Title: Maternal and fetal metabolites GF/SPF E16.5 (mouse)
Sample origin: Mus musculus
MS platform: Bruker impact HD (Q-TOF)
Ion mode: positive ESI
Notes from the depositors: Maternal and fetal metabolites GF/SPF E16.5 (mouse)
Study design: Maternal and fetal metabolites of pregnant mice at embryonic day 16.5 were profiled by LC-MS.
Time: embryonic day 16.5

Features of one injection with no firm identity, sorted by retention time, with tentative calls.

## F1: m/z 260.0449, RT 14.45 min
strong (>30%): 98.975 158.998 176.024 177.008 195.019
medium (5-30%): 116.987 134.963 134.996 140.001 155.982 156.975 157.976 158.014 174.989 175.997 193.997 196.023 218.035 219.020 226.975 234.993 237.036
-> Probably not a sample metabolite as such: calcium adduct ion, CaC8H14NO6+. A better scan would help confirm this.

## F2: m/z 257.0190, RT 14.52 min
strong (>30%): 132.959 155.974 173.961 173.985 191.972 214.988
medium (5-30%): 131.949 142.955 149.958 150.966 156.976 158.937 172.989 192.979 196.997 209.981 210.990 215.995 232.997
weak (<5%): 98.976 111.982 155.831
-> Likely inorganic or metal-containing ion.

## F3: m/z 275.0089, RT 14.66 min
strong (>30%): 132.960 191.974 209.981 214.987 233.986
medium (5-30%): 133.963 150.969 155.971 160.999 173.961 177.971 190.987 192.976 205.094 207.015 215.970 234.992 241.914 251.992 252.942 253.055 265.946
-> Likely inorganic or metal-containing ion.

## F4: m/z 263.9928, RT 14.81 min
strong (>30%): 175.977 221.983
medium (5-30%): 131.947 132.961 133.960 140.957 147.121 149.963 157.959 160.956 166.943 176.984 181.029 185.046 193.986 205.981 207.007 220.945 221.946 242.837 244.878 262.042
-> Likely inorganic or metal-containing ion.

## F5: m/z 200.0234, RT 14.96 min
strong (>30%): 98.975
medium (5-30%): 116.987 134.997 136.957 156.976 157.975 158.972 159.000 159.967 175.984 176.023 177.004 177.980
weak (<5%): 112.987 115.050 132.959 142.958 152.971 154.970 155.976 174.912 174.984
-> Likely inorganic or metal-containing ion.

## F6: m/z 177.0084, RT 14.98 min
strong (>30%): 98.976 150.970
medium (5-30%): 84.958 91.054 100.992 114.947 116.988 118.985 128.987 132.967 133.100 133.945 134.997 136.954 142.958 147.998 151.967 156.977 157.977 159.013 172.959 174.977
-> Likely inorganic or metal-containing ion.

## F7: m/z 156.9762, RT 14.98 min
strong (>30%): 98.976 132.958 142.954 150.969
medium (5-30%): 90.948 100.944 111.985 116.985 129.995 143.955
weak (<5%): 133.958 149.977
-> Likely inorganic or metal-containing ion.

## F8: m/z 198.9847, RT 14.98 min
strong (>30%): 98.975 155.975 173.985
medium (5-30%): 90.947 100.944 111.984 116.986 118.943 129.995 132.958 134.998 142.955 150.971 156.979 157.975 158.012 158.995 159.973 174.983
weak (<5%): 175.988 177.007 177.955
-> Likely inorganic or metal-containing ion.

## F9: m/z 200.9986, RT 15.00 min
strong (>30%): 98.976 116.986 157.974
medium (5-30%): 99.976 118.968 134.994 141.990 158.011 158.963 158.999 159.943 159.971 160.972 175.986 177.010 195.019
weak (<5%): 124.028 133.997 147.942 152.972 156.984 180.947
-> Likely inorganic or metal-containing ion.

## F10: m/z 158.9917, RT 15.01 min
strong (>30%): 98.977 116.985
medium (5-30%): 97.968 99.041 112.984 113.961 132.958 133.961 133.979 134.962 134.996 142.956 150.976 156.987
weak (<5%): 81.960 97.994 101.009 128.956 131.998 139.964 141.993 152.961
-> Likely inorganic or metal-containing ion.

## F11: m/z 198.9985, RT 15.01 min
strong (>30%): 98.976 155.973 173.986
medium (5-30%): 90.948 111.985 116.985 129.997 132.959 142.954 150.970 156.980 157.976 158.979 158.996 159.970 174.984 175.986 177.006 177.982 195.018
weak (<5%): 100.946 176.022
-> Likely inorganic or metal-containing ion.
